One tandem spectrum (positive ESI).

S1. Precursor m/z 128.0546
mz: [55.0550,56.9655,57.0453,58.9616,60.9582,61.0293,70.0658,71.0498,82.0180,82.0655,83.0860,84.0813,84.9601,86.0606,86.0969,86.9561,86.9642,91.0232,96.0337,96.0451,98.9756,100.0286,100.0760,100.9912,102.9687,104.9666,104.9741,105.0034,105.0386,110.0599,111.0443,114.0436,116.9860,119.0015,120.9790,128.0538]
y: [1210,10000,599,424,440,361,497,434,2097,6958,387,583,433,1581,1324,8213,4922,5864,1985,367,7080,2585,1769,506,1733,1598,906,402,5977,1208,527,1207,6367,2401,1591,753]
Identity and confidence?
Low-mass fragments fit 82.0655 C5H8N+, 55.0550 C4H7+. RT = 33 s

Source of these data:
Acquired on: Q Exactive Plus
Sample metadata: material: backyard soil; extract: methanol/dichloromethane/ethyl acetate/acetonitrile 1:1:1:1; setting: city: Blue Springs; method: C18 reverse phase, positive mode, Q Exactive Plus; state: MO
Project: Universtiy of Oklahoma USA soils 2019
Accession: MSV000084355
